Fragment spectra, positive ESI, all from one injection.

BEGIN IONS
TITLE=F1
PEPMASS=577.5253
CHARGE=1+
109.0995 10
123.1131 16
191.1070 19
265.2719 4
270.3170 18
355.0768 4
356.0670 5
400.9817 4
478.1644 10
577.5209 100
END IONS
Best ion formula, uncertain: C37H69O4+. RT 8.0 min.

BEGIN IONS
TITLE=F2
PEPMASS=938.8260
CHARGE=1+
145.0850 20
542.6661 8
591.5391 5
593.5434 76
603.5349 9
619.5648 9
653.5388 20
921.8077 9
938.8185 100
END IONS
The ion is C60H108NO6+. RT 8.0 min.

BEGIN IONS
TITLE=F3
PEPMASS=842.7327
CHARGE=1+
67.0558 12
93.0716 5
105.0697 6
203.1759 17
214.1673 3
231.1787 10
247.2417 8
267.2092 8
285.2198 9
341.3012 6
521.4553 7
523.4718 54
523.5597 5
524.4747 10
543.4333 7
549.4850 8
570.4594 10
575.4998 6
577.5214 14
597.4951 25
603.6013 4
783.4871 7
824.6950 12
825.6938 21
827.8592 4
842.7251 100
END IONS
Best ion formula, uncertain: C53H96NO6+. Class: Glycerolipids. Confidence 0.86. RT 7.7 min.
Annotated peaks: 105.0697 = C8H9+; 247.2417 = C18H31+; 267.2092 = C20H27+; 285.2198 = C20H29O+; 521.4553 = C33H61O4+; 523.4718 = C33H63O4+; 549.4850 = C35H65O4+; 575.4998 = C37H67O4+; 825.6938 = C53H93O6+ (NH3 lost); 842.7251 = C53H96NO6+ precursor

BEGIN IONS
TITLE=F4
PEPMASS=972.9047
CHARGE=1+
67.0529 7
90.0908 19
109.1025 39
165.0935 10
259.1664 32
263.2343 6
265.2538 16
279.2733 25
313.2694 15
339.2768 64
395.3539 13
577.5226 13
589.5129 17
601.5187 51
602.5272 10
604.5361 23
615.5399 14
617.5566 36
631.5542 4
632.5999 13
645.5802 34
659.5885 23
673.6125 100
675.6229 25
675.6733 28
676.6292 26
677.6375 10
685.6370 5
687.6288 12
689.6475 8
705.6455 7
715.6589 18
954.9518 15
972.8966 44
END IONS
The ion is C62H118NO6+. Class: Glycerolipids. This scan alone may not settle the call. Confidence 0.98. RT 8.3 min.
Annotated peaks: 265.2538 = C18H33O+; 601.5187 = C39H69O4+; 602.5272 = C39H70O4+•; 632.5999 = C41H78NO3+; 645.5802 = C42H77O4+; 673.6125 = C44H81O4+; 687.6288 = C45H83O4+; 689.6475 = C45H85O4+; 715.6589 = C47H87O4+; 972.8966 = C62H118NO6+ precursor

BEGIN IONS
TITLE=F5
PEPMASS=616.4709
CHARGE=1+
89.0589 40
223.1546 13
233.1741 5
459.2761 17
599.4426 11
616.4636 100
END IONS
Formula candidates: C34H67NO6P+ 0.35. Fragments with one fitting formula: 89.0589 C4H9O2+. Often a marker: 89.0589 (polyethylene glycol unit); isomers are possible. RT 7.7 min.

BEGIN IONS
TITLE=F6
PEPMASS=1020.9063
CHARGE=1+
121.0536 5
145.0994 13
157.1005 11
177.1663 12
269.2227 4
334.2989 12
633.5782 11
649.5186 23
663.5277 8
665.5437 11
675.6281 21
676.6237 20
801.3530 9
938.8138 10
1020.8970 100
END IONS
The ion is C66H118NO6+. This scan alone may not settle the call. Confidence 0.95. RT 8.2 min.
Annotated peaks: 157.1005 = C12H13+; 633.5782 = C41H77O4+; 649.5186 = C43H69O4+; 675.6281 = C44H83O4+; 676.6237 = C43H82NO4+; 938.8138 = C60H108NO6+ (C6H10 lost); 1020.8970 = C66H118NO6+ precursor

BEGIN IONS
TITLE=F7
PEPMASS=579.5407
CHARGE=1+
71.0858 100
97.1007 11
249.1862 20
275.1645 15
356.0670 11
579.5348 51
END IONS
Best ion formula, uncertain: C37H71O4+. Confidence 0.56. RT 8.1 min.
Annotated peaks: 71.0858 = C5H11+; 97.1007 = C7H13+; 249.1862 = C16H25O2+; 579.5348 = C37H71O4+ precursor
Candidates for C37H70O4 [M+H]+, with the chance of each: dihexadecyl 2-methylidenebutanedioate, C=C(CC(=O)OCCCCCCCCCCCCCCCC)C(=O)OCCCCCCCCCCCCCCCC, p=12%; other, p=88%

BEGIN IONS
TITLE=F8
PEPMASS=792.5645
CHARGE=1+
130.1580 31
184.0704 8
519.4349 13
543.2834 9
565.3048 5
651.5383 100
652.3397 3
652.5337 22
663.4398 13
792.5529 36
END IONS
Best ion formula, uncertain: C45H79NO8P+. Class: Glycerophospholipids. Confidence 0.74. RT 8.1 min.
Annotated peaks: 130.1580 = C8H20N+; 651.5383 = C43H71O4+; 663.4398 = C38H64O7P+; 792.5529 = C45H79NO8P+ precursor

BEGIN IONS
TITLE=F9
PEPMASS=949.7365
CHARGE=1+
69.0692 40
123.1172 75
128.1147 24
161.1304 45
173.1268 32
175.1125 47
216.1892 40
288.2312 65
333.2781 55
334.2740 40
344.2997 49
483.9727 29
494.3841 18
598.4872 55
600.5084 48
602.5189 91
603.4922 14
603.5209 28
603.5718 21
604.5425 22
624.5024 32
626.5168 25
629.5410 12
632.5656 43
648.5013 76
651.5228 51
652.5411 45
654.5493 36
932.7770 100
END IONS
Fragments with one fitting formula: 123.1172 C9H15+, 69.0692 C5H9+. RT 7.7 min.

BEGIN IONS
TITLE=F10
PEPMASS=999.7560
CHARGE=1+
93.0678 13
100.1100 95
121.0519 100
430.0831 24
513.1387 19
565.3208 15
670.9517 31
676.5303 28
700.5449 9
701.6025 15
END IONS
Best ion formula, uncertain: C65H100NaO6+. Another ion of the same compound would help confirm this. RT 7.6 min.

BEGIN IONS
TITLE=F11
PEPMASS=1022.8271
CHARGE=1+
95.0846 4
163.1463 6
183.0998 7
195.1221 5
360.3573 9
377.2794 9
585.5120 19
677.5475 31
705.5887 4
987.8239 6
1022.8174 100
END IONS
Best ion formula, uncertain: C67H108NO6+. Confidence 0.74. RT 7.8 min.
Annotated peaks: 95.0846 = C7H11+; 195.1221 = C8H19O5+; 677.5475 = C45H73O4+; 705.5887 = C43H79NO6+•; 1022.8174 = C67H108NO6+ precursor

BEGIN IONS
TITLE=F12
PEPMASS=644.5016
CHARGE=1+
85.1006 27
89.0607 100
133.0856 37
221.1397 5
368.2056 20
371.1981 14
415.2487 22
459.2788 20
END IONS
Likely formula C32H66O11 ([M+NH4]+, ion C32H70NO11+). Class: Organooxygen compounds. Confidence 0.85. RT 8.3 min.
Annotated peaks: 85.1006 = C6H13+; 89.0607 = C4H9O2+; 133.0856 = C6H13O3+; 459.2788 = C20H43O11+
Candidates for C32H66O11 [M+NH4]+, with the chance of each: CCCCCCCCCCCCOCCOCCOCCOCCOCCOCCOCCOCCOCCOCCO, p=20%; CC(C)CC(C)CC(CC(C)C)OCCOCCOCCOCCOCCOCCOCCOCCOCCOCCO, p=6%; CCCCCCCCCCC(C)OCCOCCOCCOCCOCCOCCOCCOCCOCCOCCO (in silico), p=4%; other, p=70%

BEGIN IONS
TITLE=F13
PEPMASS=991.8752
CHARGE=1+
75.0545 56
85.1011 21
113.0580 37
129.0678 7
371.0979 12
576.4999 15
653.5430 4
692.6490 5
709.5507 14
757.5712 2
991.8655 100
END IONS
Best ion formula, uncertain: C65H115O6+. Much of the strong signal is not assigned to this ion. RT 8.3 min.

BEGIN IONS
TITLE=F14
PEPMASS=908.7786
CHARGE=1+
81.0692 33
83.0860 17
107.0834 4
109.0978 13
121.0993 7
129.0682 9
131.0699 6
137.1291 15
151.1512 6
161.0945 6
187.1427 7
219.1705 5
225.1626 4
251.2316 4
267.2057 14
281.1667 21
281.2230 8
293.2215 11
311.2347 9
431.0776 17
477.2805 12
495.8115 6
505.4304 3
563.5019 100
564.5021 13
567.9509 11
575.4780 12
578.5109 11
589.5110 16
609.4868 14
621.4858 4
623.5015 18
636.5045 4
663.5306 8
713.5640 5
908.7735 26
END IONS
Likely formula C58H98O6 ([M+NH4]+, ion C58H102NO6+). Class: Glycerolipids. Confidence 0.98. RT 7.8 min.
Annotated peaks: 81.0692 = C6H9+; 83.0860 = C6H11+; 131.0699 = C6H11O3+; 225.1626 = C17H21+; 311.2347 = C22H31O+; 563.5019 = C36H67O4+; 575.4780 = C40H63O2+; 578.5109 = C36H68NO4+; 609.4868 = C40H65O4+; 621.4858 = C41H65O4+; 623.5015 = C41H67O4+; 663.5306 = C44H71O4+; 908.7735 = C58H102NO6+ precursor

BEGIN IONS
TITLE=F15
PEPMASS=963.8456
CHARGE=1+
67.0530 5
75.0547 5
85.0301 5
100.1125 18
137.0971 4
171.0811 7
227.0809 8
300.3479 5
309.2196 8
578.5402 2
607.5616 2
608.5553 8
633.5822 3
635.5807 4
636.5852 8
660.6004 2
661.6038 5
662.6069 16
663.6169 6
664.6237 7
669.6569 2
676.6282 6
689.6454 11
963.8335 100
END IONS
Best ion formula, uncertain: C63H111O6+. RT 8.2 min.

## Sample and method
MS platform: 6560 Q-TOF LC/MS
Study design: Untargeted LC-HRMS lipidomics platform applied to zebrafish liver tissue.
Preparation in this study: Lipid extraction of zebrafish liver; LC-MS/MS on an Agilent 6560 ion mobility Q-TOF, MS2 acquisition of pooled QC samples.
Run type: pooled QC
Project: Lipidomics of zebrafish liver tissues
